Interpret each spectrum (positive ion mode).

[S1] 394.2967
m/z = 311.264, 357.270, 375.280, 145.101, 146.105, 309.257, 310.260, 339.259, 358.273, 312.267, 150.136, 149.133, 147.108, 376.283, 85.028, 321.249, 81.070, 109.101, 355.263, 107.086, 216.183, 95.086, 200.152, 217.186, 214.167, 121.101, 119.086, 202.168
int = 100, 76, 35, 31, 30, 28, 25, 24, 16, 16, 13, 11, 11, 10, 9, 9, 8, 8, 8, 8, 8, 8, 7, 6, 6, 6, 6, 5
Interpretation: Composition C23H40NO4+; not identified further. This scan alone may not settle the call. Elutes at 4.8 min.

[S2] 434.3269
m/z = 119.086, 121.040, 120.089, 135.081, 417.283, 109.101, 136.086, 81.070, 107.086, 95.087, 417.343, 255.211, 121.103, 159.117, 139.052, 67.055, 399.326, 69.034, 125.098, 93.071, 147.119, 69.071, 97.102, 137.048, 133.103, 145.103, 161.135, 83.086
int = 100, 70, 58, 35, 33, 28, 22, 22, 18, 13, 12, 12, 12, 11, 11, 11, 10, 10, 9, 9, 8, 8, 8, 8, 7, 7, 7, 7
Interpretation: Ion formula probably C26H44NO4+. Elutes at 4.9 min.

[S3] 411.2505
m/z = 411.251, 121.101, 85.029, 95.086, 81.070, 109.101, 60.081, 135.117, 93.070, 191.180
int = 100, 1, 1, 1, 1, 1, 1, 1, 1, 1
ion = C24H36NaO4+ precursor, C9H13+, C4H5O2+, C7H11+, C6H9+, C8H13+, -, C10H15+, C7H9+, C14H23+
Interpretation: Ion formula probably C24H36NaO4+. This scan alone may not settle the call. Confidence 0.74. Elutes at 4.9 min.

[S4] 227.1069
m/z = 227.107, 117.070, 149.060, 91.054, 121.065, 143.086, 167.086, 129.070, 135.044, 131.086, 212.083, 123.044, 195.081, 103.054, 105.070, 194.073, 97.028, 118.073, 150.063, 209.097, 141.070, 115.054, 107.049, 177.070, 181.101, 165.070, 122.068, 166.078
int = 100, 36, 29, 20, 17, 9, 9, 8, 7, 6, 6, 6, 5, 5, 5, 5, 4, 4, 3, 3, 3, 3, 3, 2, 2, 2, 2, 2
ion = C15H15O2+ precursor, C9H9+, C9H9O2+ (C6H6 lost), C7H7+, C8H9O+, C11H11+ (C4H4O2 lost), C13H11+ (C2H4O2 lost), C10H9+ (C5H6O2 lost), C8H7O2+ (C7H8 lost), C10H11+ (C5H4O2 lost), C14H12O2+•, C7H7O2+, C14H11O+ (CH4O lost), C8H7+, C8H9+, C14H10O+•, C5H5O2+, -, -, C15H13O+ (H2O lost), C11H9+ (C4H6O2 lost), C9H7+, C7H7O+, C14H9+ (CH6O2 lost), C14H13+ (CH2O2 lost), C13H9+ (C2H6O2 lost), -, -
Interpretation: Tentatively Pinosylvin methyl ether, COc1cc(O)cc(C=Cc2ccccc2)c1 (C15H14O2, [M+H]+). Class: Stilbenes. Confidence 0.65. Elutes at 4.9 min.
Possible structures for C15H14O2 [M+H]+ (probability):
  Pinosylvin methyl ether, COc1cc(O)cc(C=Cc2ccccc2)c1, p=0.65
  C=C1C(OC)=CC(=O)C1C=Cc1ccccc1, p=0.04
  5-methoxy-2-[(E)-2-phenylethenyl]phenol, COc1ccc(C=Cc2ccccc2)c(O)c1, p=0.03
  not listed, p=0.28

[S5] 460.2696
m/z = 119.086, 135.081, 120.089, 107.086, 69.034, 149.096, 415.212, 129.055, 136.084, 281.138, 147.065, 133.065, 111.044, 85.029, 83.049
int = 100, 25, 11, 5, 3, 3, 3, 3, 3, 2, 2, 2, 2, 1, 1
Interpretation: Fragments with one fitting formula: 119.086 C9H11+, 107.086 C8H11+. No confident formula. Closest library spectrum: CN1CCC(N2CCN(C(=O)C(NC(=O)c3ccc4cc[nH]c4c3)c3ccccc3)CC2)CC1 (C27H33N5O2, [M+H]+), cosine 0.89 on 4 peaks; too weak to name it. Elutes at 4.9 min.

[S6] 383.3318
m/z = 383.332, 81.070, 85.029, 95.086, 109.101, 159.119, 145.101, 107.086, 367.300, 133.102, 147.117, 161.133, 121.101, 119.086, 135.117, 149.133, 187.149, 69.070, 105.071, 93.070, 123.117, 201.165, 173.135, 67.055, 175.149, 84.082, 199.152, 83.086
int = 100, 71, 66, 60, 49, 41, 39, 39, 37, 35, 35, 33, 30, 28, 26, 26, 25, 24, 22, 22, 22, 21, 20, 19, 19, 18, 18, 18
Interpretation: Fragments with one fitting formula: 161.133 C12H17+, 149.133 C11H17+, 147.117 C11H15+, 145.101 C11H13+, 135.117 C10H15+, 133.102 C10H13+, 123.117 C9H15+, 121.101 C9H13+, 119.086 C9H11+, 109.101 C8H13+, 107.086 C8H11+, 95.086 C7H11+, 93.070 C7H9+, 85.029 C4H5O2+, 84.082 C5H10N+, 83.086 C6H11+, 81.070 C6H9+, 69.070 C5H9+, 67.055 C5H7+. No confident formula. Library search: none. Elutes at 4.9 min.

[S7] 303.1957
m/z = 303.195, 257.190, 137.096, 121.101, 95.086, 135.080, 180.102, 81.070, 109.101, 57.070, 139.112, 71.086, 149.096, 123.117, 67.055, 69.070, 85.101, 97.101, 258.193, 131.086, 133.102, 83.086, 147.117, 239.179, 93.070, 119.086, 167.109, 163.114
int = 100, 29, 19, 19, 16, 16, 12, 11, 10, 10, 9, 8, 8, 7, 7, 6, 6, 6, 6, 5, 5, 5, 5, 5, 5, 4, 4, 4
ion = C19H27O3+ precursor, C18H25O+ (CH2O2 lost), C9H13O+, C9H13+, C7H11+, C9H11O+, -, C6H9+, C8H13+, C4H9+, C9H15O+, C5H11+, C10H13O+, C9H15+, C5H7+, C5H9+, C6H13+, C7H13+, -, C10H11+, C10H13+, C6H11+, C11H15+, C18H23+ (CH2O2 + H2O lost), C7H9+, C9H11+, -, -
Interpretation: Likely formula C19H26O3 ([M+H]+, ion C19H27O3+). Confidence 0.72. Elutes at 4.9 min.

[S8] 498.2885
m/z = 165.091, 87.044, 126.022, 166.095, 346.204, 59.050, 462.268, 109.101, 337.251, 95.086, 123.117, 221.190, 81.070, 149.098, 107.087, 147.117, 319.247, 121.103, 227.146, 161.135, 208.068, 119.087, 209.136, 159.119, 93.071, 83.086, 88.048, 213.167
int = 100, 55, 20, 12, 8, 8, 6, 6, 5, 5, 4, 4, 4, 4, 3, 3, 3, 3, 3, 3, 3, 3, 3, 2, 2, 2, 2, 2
ion = C10H13O2+, C4H7O2+, C2H8NO3S+, -, C17H32NO4S+, C3H7O+, C26H40NO4S+ (2 H2O lost), C8H13+, C24H33O+, C7H11+, C9H15+, C15H25O+, -, -, -, -, -, -, -, -, -, -, -, -, -, -, -, -
Interpretation: Likely formula C26H43NO6S ([M+H]+, ion C26H44NO6S+). Class: Prenol lipids. Confidence 0.84. Elutes at 4.9 min.
Possible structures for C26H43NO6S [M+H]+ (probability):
  Cc1c(C)c2c(c(C)c1O)CCC(C)(CCCC(C)CCCC(C)C(=O)NCCS(=O)(=O)O)O2 (in silico), p=0.15
  not listed, p=0.85

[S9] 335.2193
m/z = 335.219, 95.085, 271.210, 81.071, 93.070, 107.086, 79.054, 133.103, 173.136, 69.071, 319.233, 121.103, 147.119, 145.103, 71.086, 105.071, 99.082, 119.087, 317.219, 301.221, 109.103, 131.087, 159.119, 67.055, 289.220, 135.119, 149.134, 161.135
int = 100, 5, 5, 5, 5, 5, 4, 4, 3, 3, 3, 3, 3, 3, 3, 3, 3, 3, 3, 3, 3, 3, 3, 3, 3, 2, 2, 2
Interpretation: Fragments with one fitting formula: 107.086 C8H11+, 105.071 C8H9+, 95.085 C7H11+, 93.070 C7H9+, 81.071 C6H9+, 79.054 C6H7+, 71.086 C5H11+, 69.071 C5H9+, 67.055 C5H7+. No confident formula. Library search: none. Elutes at 4.9 min.

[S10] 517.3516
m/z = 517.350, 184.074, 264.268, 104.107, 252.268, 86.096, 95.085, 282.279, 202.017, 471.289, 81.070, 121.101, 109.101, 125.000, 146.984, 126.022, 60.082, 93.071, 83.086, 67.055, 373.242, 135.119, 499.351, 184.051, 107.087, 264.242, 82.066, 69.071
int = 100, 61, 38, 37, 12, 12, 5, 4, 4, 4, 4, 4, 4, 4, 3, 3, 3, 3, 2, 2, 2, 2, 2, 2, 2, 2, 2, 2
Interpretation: Fragments with one fitting formula: 121.101 C9H13+, 109.101 C8H13+, 104.107 C5H14NO+, 95.085 C7H11+, 86.096 C5H12N+, 81.070 C6H9+. No confident formula. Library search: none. Elutes at 5.0 min.

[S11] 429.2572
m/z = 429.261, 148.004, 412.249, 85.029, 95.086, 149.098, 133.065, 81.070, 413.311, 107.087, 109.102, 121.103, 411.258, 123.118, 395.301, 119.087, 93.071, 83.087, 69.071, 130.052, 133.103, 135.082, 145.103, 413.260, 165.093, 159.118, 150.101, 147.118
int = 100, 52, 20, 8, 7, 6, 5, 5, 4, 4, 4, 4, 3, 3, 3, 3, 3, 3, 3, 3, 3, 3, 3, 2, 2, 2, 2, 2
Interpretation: Fragments with one fitting formula: 109.102 C8H13+, 95.086 C7H11+, 93.071 C7H9+, 85.029 C4H5O2+, 83.087 C6H11+, 81.070 C6H9+, 69.071 C5H9+. No confident formula. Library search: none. Elutes at 5.0 min.

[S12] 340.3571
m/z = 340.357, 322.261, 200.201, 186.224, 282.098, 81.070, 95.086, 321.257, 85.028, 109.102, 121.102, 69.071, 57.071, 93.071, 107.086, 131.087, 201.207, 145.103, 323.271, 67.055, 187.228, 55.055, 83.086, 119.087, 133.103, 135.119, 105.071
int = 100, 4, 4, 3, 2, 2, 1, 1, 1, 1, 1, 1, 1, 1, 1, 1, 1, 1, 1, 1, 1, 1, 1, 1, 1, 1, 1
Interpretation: Composition C22H46NO+; not identified further. This scan alone may not settle the call. Elutes at 5.0 min.

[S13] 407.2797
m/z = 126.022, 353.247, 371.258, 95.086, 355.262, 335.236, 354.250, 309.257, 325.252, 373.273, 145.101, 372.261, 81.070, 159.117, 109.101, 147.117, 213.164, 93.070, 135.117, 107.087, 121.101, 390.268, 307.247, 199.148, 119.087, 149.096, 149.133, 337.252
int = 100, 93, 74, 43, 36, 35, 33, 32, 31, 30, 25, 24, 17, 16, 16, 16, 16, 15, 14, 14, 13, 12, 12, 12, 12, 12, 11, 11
ion = -, C24H33O2+ (3 H2O lost), C24H35O3+ (2 H2O lost), C7H11+, -, C24H31O+ (H8O4 lost), -, C23H33+ (CH6O5 lost), C23H33O+ (CH6O4 lost), -, C11H13+, -, C6H9+, C12H15+, C8H13+, C11H15+, C16H21+, C7H9+, C10H15+, -, C9H13+, -, C16H35O5+, C15H19+, -, C10H13O+, C11H17+, -
Interpretation: Likely formula C24H38O5 ([M+H]+, ion C24H39O5+). Class: Steroids and steroid derivatives. Confidence 0.97. Elutes at 5.0 min.

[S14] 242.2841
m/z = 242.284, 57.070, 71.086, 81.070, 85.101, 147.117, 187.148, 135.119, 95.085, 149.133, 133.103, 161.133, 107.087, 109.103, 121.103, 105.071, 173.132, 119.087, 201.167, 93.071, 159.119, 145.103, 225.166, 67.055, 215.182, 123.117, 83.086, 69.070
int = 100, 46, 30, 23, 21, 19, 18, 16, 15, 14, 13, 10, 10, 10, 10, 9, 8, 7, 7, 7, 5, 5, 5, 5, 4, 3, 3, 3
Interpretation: Composition C16H36N+; not identified further. This scan alone may not settle the call. Elutes at 5.0 min.

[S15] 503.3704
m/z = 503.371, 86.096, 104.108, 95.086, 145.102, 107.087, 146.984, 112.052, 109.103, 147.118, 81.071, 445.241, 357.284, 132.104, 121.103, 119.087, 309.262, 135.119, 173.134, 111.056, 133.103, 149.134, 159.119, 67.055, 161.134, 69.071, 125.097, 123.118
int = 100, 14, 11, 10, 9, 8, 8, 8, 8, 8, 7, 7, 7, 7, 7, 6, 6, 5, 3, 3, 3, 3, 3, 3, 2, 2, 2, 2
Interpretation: Fragments with one fitting formula: 145.102 C11H13+, 123.118 C9H15+, 111.056 C5H7N2O+, 107.087 C8H11+, 104.108 C5H14NO+, 95.086 C7H11+, 86.096 C5H12N+, 81.071 C6H9+, 69.071 C5H9+, 67.055 C5H7+. No confident formula. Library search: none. Elutes at 5.0 min.

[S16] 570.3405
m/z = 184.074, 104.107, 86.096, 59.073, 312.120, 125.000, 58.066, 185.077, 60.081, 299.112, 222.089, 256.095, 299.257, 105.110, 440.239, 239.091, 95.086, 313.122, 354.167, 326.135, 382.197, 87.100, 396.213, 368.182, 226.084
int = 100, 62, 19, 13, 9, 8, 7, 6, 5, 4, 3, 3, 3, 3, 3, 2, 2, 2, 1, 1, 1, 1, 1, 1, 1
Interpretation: Fragments with one fitting formula: 104.107 C5H14NO+, 86.096 C5H12N+, 60.081 C3H10N+, 58.066 C3H8N+. Tentative formulas, best first: C31H49NNaO7+ 0.12. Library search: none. Elutes at 5.0 min.

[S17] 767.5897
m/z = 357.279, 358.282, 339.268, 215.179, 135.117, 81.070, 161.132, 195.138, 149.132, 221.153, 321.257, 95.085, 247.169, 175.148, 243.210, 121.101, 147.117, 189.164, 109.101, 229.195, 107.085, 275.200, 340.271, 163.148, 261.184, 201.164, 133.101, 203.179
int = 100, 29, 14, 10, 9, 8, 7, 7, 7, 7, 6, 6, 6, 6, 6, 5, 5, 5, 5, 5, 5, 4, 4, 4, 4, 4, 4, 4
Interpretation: Fragments with one fitting formula: 161.132 C12H17+, 149.132 C11H17+, 147.117 C11H15+, 135.117 C10H15+, 121.101 C9H13+, 95.085 C7H11+, 81.070 C6H9+. No confident formula. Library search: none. Elutes at 5.0 min.

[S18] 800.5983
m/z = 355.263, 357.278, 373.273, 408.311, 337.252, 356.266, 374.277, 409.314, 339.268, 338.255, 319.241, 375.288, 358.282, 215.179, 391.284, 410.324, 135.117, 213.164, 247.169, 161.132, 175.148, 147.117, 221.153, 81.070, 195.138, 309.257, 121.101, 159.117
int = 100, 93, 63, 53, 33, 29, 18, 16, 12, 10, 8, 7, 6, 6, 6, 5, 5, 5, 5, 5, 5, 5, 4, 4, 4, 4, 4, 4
ion = C24H35O2+, C24H37O2+, C24H37O3+, C24H42NO4+, C24H33O+, -, -, -, C24H35O+, -, C24H31+, C24H39O3+, -, C16H23+, C24H39O4+, C24H44NO4+, C10H15+, C16H21+, C16H23O2+, C12H17+, C13H19+, C11H15+, C14H21O2+, C6H9+, C12H19O2+, C23H33+, -, -
Interpretation: Ion formula probably C48H82NO8+. This ion alone may not settle the call. Confidence 0.54. Elutes at 5.0 min.

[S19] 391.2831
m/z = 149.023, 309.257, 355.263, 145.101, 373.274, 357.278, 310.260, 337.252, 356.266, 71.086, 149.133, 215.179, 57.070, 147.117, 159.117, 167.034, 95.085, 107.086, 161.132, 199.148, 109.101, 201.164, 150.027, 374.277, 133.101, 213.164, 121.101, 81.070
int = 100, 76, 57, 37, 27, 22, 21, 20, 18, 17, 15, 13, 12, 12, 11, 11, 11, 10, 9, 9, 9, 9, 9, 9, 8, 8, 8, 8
ion = C8H5O3+, C23H33+ (CH6O4 lost), C24H35O2+ (2 H2O lost), C11H13+, C24H37O3+ (H2O lost), -, -, C24H33O+ (3 H2O lost), -, C5H11+, C11H17+, C16H23+, C4H9+, C11H15+, C12H15+, C8H7O4+, C7H11+, C8H11+, C12H17+, C15H19+, C8H13+, C15H21+, -, -, C10H13+, C16H21+, C9H13+, C6H9+
Interpretation: Likely 12-Ketolithocholic acid, CC(CCC(=O)O)C1CCC2C3CCC4CC(O)CCC4(C)C3CC(=O)C12C or a close isomer (C24H38O4, [M+H]+). Class: Steroids and steroid derivatives. Confidence 0.85. Elutes at 5.0 min.
Possible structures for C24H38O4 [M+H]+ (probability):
  12-Ketolithocholic acid, CC(CCC(=O)O)C1CCC2C3CCC4CC(O)CCC4(C)C3CC(=O)C12C, p=0.28
  3beta-Hydroxy-11-oxo-5beta-cholan-24-oic Acid, CC(CCC(=O)O)C1CCC2C3CCC4CC(O)CCC4(C)C3C(=O)CC12C, p=0.07
  7beta-Hydroxy-12-oxo-5beta-cholan-24-oic Acid, CC(CCC(=O)O)C1CCC2C3C(O)CC4CCCCC4(C)C3CC(=O)C12C, p=0.04
  3alpha,7beta-Dihydroxy-5beta-chol-22-en-24-oic Acid, CC(C=CC(=O)O)C1CCC2C3C(O)CC4CC(O)CCC4(C)C3CCC12C, p=0.03
  not listed, p=0.58

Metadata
Sample origin: Mus musculus
Instrument: Q-Exactive
Preparation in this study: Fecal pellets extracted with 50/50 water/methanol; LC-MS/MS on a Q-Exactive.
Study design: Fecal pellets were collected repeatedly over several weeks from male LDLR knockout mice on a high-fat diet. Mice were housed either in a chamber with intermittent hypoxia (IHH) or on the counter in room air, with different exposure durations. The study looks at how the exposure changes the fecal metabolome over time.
This injection: setting: On counter; material: feces; genotype: LDLR knockout; treatment: room air control; cage: 4; latitude and longitude as deposited: 32.84 N, 117.26 W; medium: high-fat diet; time: collection 17; extract: 50/50 water/methanol; dose: 8 weeks
Study: Mouse Fecal Metabolites
Repository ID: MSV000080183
